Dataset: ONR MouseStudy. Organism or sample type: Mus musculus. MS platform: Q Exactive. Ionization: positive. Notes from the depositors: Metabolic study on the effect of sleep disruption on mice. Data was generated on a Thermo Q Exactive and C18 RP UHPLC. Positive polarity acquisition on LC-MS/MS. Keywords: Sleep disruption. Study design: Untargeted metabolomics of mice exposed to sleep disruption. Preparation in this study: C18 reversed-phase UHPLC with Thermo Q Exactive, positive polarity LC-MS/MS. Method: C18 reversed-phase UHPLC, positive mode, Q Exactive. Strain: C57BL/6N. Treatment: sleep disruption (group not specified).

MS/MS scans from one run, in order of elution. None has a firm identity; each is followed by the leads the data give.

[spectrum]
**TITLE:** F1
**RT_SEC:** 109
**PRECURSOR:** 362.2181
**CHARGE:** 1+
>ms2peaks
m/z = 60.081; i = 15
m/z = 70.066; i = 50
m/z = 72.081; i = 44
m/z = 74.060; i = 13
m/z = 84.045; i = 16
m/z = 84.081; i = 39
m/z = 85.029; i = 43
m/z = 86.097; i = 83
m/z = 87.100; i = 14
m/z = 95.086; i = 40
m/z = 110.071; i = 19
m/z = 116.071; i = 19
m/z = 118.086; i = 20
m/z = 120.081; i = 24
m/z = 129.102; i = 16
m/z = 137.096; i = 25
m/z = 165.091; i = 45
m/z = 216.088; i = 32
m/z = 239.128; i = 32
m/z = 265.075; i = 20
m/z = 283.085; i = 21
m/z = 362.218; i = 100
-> Probably CAR 10:1;O3, C17H31NO7, as [M+H]+. Estimated probability 0.85.

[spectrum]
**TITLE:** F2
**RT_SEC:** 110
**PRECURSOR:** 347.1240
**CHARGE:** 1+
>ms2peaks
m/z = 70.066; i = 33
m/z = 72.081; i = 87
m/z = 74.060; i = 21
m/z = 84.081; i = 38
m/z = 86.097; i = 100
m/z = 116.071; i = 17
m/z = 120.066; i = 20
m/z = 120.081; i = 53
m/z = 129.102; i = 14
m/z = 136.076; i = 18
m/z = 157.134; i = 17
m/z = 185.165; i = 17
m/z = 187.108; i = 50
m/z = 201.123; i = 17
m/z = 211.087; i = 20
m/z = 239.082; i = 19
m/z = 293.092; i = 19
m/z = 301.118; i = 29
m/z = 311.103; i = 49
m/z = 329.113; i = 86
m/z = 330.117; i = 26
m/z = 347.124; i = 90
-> Neutral losses: H2O to 329.113, 2 H2O to 311.103, CH2O2 to 301.118, 3 H2O to 293.092. Likely formula C17H18N2O6 ([M+H]+, ion C17H19N2O6+). This scan alone may not settle the call. Estimated probability 0.83.
Chance of each structure for C17H18N2O6 [M+H]+: O=C(O)c1cc2c([nH]c3ccccc32)c(C(O)CC(O)C(O)CO)n1 (in silico), p=0.15; other, p=0.85

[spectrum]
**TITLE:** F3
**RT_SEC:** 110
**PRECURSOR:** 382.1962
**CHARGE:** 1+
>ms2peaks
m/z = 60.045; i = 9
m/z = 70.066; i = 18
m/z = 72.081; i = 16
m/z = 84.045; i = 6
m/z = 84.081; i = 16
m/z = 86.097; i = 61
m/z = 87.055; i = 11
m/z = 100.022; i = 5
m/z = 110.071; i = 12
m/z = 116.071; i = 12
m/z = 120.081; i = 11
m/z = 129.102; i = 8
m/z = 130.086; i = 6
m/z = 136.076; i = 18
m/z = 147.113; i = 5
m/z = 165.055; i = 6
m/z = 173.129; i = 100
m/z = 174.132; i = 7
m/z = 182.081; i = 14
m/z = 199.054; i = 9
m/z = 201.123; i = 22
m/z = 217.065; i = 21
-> Likely formula C18H27N3O6 ([M+H]+, ion C18H28N3O6+). Class: Polypeptides. Estimated probability 0.98.
Chance of each structure for C18H27N3O6 [M+H]+: Ser-Leu-Tyr, CC(C)CC(NC(=O)C(N)CO)C(=O)NC(Cc1ccc(O)cc1)C(=O)O, p=0.30; Ser-Ile-Tyr, CCC(C)C(NC(=O)C(N)CO)C(=O)NC(Cc1ccc(O)cc1)C(=O)O, p=0.12; other, p=0.58

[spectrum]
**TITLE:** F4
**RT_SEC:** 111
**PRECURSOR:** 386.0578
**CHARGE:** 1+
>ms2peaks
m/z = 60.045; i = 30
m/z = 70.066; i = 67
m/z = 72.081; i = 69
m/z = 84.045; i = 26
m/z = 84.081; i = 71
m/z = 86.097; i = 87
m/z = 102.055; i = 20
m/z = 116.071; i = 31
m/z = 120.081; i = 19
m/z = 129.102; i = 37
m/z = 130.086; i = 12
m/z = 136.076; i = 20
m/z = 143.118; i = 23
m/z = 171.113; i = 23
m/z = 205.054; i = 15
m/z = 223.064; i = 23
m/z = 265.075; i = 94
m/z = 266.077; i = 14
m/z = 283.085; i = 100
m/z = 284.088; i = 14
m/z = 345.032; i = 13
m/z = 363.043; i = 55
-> Low-mass fragments fit 116.071 C5H10NO2+, 102.055 C4H8NO2+, 86.097 C5H12N+, 84.081 C5H10N+, 84.045 C4H6NO+, 72.081 C4H10N+, 70.066 C4H8N+, 60.045 C2H6NO+. Commonly read as 86.097 (leucine or isoleucine immonium), 84.081 (lysine or pipecolate immonium), 84.045 (glutamate or glutamine fragment), though other structures fit. Ranked ion formulas (unconfirmed): C15H17ClN3O5S+ (score 0.09, explains 91%). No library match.

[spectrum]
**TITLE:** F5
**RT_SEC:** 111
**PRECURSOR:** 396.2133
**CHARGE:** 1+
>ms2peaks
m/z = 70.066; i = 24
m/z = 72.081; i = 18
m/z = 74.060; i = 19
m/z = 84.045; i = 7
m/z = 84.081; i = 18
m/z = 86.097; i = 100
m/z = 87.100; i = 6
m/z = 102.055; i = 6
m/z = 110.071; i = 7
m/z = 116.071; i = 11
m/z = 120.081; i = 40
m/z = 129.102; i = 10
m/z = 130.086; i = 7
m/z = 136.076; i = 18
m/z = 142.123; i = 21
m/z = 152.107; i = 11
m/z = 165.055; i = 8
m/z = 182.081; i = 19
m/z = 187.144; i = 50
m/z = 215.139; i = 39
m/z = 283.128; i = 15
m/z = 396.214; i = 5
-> Likely formula C19H29N3O6 ([M+H]+, ion C19H30N3O6+). Estimated probability 0.96.
Chance of each structure for C19H29N3O6 [M+H]+: Thr-Leu-Tyr, CC(C)CC(NC(=O)C(N)C(C)O)C(=O)NC(Cc1ccc(O)cc1)C(=O)O, p=0.27; Thr-Ile-Tyr, CCC(C)C(NC(=O)C(N)C(C)O)C(=O)NC(Cc1ccc(O)cc1)C(=O)O, p=0.11; other, p=0.62

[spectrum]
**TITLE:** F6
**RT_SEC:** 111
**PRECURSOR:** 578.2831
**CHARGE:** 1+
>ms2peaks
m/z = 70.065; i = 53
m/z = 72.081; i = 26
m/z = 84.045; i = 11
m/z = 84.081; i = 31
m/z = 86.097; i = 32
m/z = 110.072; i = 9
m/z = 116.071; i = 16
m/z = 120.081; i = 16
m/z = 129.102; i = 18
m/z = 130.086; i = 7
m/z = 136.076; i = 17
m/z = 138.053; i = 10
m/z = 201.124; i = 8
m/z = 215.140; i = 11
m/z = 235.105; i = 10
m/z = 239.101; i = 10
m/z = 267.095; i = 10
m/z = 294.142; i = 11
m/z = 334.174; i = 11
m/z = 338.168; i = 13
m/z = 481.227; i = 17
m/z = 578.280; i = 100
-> Likely formula C25H41N5O9 ([M+Na]+, ion C25H41N5NaO9+). Estimated probability 0.89.

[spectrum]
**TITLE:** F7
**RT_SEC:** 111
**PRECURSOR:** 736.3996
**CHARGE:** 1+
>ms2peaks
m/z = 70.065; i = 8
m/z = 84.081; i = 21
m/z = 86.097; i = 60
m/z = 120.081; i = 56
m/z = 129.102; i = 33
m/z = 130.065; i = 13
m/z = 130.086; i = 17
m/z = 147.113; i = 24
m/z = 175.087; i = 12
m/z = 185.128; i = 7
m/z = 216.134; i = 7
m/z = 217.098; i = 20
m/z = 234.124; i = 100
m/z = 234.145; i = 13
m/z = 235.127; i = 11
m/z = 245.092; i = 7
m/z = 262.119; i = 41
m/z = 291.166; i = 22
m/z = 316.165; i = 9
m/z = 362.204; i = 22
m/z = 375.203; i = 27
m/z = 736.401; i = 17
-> Likely formula C33H53N9O10 ([M+H]+, ion C33H54N9O10+). Estimated probability 0.86.
Chance of each structure for C33H53N9O10 [M+H]+: CC(C)CC(NC(=O)C(Cc1ccccc1)NC(=O)C(N)CC(N)=O)C(=O)NC(C)C(=O)NCC(=O)NC(CO)C(=O)NC(CCCCN)C(=O)O (in silico), p=0.16; other, p=0.84

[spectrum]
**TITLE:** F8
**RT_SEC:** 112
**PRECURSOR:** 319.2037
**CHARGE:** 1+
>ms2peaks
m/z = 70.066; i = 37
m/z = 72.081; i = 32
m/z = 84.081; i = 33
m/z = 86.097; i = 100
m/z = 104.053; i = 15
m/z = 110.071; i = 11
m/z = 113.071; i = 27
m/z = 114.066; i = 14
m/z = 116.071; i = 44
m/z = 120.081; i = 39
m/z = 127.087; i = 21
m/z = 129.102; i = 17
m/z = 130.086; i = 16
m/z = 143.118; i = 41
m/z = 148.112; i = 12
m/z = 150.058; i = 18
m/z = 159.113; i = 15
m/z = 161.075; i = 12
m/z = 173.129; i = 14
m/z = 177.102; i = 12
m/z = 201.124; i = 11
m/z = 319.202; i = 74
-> Low-mass fragments fit 120.081 C8H10N+, 116.071 C5H10NO2+, 113.071 C5H9N2O+, 86.097 C5H12N+, 84.081 C5H10N+, 72.081 C4H10N+, 70.066 C4H8N+. Commonly read as 120.081 (phenylalanine immonium), 86.097 (leucine or isoleucine immonium), 84.081 (lysine or pipecolate immonium), though other structures fit. Formula: undetermined. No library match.

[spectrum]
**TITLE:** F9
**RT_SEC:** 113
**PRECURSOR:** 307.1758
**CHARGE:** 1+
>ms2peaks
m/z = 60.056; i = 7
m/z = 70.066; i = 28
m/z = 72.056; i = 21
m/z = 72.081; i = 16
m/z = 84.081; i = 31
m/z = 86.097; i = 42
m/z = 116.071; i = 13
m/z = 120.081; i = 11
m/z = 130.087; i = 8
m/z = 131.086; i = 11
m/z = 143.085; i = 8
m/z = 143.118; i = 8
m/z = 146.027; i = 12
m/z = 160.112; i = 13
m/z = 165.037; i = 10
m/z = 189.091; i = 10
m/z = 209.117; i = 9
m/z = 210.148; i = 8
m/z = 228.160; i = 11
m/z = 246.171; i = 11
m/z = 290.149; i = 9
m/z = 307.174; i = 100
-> Neutral losses: NH3 to 290.149. Low-mass fragments fit 160.112 C11H14N+, 130.087 C6H12NO2+, 120.081 C8H10N+, 116.071 C5H10NO2+, 86.097 C5H12N+, 84.081 C5H10N+, 72.081 C4H10N+, 70.066 C4H8N+. Commonly read as 120.081 (phenylalanine immonium), 86.097 (leucine or isoleucine immonium), 84.081 (lysine or pipecolate immonium), though other structures fit. Ranked ion formulas (unconfirmed): C15H23N4O3+ (score 0.80, explains 86%). The first would be C15H22N4O3 as [M+H]+. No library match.

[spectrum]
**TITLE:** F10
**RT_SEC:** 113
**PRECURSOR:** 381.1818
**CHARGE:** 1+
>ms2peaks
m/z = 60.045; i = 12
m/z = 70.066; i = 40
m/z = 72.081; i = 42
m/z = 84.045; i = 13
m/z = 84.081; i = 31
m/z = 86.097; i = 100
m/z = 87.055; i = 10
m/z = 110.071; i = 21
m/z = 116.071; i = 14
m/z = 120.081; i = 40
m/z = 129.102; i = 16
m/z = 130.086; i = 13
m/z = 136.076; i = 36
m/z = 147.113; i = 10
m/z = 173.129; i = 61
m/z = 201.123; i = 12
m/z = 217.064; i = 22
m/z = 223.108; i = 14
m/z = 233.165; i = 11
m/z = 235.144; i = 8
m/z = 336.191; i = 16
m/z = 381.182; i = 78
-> Low-mass fragments fit 120.081 C8H10N+, 116.071 C5H10NO2+, 86.097 C5H12N+, 84.081 C5H10N+, 84.045 C4H6NO+, 72.081 C4H10N+, 70.066 C4H8N+, 60.045 C2H6NO+. Commonly read as 120.081 (phenylalanine immonium), 86.097 (leucine or isoleucine immonium), 84.081 (lysine or pipecolate immonium), though other structures fit. Ranked ion formulas (unconfirmed): C22H25N2O4+ (score 0.20, explains 91%). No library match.

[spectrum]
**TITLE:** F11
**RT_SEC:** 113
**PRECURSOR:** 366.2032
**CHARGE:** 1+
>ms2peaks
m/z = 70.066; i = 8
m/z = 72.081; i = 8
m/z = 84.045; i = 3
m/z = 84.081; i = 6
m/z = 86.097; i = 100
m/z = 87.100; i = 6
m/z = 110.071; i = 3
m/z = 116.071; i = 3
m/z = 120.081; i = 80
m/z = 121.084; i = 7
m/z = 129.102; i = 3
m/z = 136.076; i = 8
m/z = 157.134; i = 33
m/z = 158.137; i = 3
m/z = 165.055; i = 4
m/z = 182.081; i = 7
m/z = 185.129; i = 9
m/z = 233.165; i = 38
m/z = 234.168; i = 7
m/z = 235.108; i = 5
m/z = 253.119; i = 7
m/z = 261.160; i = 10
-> [M+H]+ of C18H27N3O5; a weak lead is Phe-Leu-Ser, CC(C)CC(NC(=O)C(N)Cc1ccccc1)C(=O)NC(CO)C(=O)O or something close to it. Class: Polypeptides. Estimated probability 0.53.
Chance of each structure for C18H27N3O5 [M+H]+: Phe-Ile-Ser, CCC(C)C(NC(=O)C(N)Cc1ccccc1)C(=O)NC(CO)C(=O)O, p=0.17; Phe-Leu-Ser, CC(C)CC(NC(=O)C(N)Cc1ccccc1)C(=O)NC(CO)C(=O)O, p=0.17; Leu-Phe-Ser, CC(C)CC(N)C(=O)NC(Cc1ccccc1)C(=O)NC(CO)C(=O)O, p=0.03; other, p=0.63

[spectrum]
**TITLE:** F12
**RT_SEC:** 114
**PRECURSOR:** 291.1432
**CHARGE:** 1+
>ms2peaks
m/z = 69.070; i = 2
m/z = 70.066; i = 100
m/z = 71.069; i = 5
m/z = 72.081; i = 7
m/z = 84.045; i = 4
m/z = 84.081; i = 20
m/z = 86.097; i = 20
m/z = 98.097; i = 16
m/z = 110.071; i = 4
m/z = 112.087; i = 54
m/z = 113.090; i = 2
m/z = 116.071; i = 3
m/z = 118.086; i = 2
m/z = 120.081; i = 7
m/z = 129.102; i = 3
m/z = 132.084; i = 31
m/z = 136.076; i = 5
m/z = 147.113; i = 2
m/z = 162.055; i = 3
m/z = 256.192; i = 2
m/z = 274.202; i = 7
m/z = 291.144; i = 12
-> Low-mass fragments fit 120.081 C8H10N+, 98.097 C6H12N+, 86.097 C5H12N+, 84.081 C5H10N+, 72.081 C4H10N+, 70.066 C4H8N+. Commonly read as 86.097 (leucine or isoleucine immonium), 84.081 (lysine or pipecolate immonium), 70.066 (proline immonium), though other structures fit. Formula: undetermined. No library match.

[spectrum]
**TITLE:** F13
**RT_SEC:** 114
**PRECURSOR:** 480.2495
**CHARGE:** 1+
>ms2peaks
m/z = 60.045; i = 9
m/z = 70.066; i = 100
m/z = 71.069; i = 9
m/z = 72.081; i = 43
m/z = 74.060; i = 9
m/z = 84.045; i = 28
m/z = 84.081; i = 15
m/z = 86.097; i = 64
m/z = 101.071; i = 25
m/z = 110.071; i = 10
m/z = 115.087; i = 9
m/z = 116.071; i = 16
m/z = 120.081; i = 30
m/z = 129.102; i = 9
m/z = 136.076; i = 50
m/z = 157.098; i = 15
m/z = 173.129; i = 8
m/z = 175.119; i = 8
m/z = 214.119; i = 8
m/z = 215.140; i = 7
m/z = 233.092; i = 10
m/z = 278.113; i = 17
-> Low-mass fragments fit 120.081 C8H10N+, 116.071 C5H10NO2+, 101.071 C4H9N2O+, 86.097 C5H12N+, 84.081 C5H10N+, 84.045 C4H6NO+, 72.081 C4H10N+, 70.066 C4H8N+. Commonly read as 120.081 (phenylalanine immonium), 86.097 (leucine or isoleucine immonium), 84.045 (glutamate or glutamine fragment), though other structures fit. Ranked ion formulas (unconfirmed): C27H34N3O5+ (score 0.12, explains 93%). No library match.

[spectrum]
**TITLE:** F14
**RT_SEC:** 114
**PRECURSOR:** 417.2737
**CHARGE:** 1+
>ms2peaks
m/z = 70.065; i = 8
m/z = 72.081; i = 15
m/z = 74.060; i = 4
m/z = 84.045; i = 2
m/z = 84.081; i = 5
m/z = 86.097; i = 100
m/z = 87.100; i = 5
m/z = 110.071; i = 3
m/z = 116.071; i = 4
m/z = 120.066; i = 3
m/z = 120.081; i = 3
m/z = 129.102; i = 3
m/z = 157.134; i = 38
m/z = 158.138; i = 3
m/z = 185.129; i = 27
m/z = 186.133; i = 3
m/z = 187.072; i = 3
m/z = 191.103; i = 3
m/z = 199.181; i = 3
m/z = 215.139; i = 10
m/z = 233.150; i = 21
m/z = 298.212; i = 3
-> Ion formula probably C19H37N4O6+. This scan alone may not settle the call. Estimated probability 0.69.

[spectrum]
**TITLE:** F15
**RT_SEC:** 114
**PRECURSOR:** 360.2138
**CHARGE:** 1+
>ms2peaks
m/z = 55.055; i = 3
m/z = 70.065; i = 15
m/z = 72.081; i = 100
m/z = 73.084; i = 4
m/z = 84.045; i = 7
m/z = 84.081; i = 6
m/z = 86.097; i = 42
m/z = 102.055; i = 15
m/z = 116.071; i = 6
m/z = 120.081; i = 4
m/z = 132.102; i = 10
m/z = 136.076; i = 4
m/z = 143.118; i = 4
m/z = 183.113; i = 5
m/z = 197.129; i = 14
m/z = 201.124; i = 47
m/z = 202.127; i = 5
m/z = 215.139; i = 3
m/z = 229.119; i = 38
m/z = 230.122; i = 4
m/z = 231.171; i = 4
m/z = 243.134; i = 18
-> Likely formula C16H29N3O6 ([M+H]+, ion C16H30N3O6+). Estimated probability 0.99.
Chance of each structure for C16H29N3O6 [M+H]+: Val-Glu-Ile, CCC(C)C(NC(=O)C(CCC(=O)O)NC(=O)C(N)C(C)C)C(=O)O, p=0.07; Glu-Val-Ile, CCC(C)C(NC(=O)C(NC(=O)C(N)CCC(=O)O)C(C)C)C(=O)O, p=0.03; other, p=0.90

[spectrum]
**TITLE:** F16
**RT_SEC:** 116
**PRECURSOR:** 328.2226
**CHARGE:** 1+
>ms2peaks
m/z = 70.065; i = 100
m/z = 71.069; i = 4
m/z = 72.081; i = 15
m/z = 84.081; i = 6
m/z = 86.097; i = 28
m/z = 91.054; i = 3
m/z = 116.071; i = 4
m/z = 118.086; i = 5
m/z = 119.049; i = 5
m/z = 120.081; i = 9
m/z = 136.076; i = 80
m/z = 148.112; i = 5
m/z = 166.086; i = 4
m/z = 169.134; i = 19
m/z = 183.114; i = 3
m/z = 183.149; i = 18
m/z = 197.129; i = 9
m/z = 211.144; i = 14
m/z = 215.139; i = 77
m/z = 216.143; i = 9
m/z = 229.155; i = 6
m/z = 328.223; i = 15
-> [M+H]+ of C16H29N3O4; a weak lead is Ile-Pro-Val, CCC(C)C(N)C(=O)N1CCCC1C(=O)NC(C(=O)O)C(C)C or something close to it. Estimated probability 0.52.

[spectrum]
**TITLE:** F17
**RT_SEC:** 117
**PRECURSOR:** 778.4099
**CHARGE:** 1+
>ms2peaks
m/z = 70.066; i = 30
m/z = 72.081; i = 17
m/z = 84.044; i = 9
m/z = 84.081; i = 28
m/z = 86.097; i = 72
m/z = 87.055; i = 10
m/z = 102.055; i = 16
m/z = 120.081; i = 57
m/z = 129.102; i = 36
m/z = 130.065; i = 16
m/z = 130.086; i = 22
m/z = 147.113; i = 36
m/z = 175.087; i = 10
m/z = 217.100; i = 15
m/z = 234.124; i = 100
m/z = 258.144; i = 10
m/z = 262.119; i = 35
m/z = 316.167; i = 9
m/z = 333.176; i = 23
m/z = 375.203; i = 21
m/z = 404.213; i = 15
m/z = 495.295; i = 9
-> Likely formula C35H55N9O11 ([M+H]+, ion C35H56N9O11+). Estimated probability 0.76.

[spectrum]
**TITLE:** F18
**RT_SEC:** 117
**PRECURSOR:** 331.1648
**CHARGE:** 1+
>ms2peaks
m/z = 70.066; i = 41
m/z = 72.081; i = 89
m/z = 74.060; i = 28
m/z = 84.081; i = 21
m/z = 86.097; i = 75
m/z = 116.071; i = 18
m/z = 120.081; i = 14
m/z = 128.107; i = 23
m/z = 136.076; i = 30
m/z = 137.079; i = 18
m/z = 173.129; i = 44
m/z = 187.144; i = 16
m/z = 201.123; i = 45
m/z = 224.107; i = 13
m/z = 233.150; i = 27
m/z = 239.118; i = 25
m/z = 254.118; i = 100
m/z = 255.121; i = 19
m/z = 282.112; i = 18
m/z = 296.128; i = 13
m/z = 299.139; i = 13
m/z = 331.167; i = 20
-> Neutral losses: CH4O to 299.139, H2O + NH3 to 296.128. Low-mass fragments fit 120.081 C8H10N+, 116.071 C5H10NO2+, 86.097 C5H12N+, 84.081 C5H10N+, 74.060 C3H8NO+, 72.081 C4H10N+, 70.066 C4H8N+. Commonly read as 86.097 (leucine or isoleucine immonium), 84.081 (lysine or pipecolate immonium), 70.066 (proline immonium), though other structures fit. Ranked ion formulas (unconfirmed): C18H23N2O4+ (score 0.76, explains 92%). The first would be C18H22N2O4 as [M+H]+. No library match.

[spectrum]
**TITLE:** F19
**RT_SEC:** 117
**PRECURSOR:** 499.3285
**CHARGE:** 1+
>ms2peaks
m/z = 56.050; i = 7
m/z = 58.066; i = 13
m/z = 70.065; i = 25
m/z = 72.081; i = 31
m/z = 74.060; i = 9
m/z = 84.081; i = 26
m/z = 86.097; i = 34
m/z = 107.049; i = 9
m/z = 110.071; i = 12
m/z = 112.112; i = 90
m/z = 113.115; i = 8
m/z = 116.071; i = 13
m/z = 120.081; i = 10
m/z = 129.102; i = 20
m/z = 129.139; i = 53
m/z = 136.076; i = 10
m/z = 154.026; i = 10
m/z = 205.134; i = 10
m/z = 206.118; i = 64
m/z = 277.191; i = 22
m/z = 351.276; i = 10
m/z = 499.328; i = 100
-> Ion formula probably C28H43N4O4+. Estimated probability 0.59.
Chance of each structure for C28H42N4O4 [M+H]+: O=C(CCc1ccccc1O)NCCCNCCCCNCCCNC(=O)CCc1ccccc1O, p=0.11; NCCCN(CCCCN(CCCN)C(=O)CCc1ccc(O)cc1)C(=O)CCc1ccc(O)cc1 (in silico), p=0.05; NCCCNCCCCN(CCCNC(=O)CCc1ccc(O)cc1)C(=O)CCc1ccc(O)cc1 (in silico), p=0.03; other, p=0.81

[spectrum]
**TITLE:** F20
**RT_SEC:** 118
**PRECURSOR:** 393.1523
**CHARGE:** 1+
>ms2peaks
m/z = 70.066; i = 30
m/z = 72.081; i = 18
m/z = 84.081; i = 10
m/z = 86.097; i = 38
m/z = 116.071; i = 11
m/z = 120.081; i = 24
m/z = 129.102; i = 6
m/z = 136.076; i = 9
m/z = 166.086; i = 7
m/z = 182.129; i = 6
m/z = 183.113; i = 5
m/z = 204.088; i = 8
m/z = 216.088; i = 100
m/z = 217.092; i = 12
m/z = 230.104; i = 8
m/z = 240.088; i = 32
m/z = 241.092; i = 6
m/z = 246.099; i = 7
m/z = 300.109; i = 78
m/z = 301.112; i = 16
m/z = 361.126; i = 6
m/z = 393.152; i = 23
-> Tentatively COC(=O)NC(C(=O)OC)C(O)Cc1c(C)nc2n(C)c3nc[nH]c3c(=O)n12 (C16H20N6O6, [M+H]+). Estimated probability 0.61.
Chance of each structure for C16H20N6O6 [M+H]+: COC(=O)NC(C(=O)OC)C(O)Cc1c(C)nc2n(C)c3nc[nH]c3c(=O)n12, p=0.61; COC(=O)NC(CC(O)c1c(C)nc2n(C)c3nc[nH]c3c(=O)n12)C(=O)OC (in silico), p=0.03; other, p=0.36

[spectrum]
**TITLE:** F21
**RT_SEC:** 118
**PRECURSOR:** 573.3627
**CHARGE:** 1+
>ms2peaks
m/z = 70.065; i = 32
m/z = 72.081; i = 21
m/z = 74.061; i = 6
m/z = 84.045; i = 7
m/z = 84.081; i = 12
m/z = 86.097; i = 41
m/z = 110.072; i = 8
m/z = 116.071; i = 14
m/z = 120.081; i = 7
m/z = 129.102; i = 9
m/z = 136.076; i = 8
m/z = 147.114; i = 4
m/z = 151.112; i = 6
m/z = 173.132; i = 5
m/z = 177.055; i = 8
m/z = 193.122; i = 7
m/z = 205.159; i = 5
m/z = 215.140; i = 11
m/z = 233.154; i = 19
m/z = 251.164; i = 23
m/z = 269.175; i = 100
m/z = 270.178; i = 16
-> Low-mass fragments fit 120.081 C8H10N+, 116.071 C5H10NO2+, 86.097 C5H12N+, 84.081 C5H10N+, 84.045 C4H6NO+, 74.061 C3H8NO+, 72.081 C4H10N+, 70.065 C4H8N+. Commonly read as 86.097 (leucine or isoleucine immonium), 70.065 (proline immonium), though other structures fit. Formula: undetermined. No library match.

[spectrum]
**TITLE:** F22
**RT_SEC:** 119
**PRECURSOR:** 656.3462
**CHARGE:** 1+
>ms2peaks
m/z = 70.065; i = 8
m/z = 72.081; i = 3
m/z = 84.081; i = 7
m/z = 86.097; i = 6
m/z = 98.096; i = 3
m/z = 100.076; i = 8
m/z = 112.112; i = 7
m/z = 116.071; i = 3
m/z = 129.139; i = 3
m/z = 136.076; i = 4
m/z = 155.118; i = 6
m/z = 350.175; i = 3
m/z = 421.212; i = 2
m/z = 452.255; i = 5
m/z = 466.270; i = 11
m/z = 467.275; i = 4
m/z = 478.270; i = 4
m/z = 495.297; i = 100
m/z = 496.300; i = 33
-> Low-mass fragments fit 155.118 C8H15N2O+, 112.112 C7H14N+, 86.097 C5H12N+, 84.081 C5H10N+, 70.065 C4H8N+. Formula: undetermined. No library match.
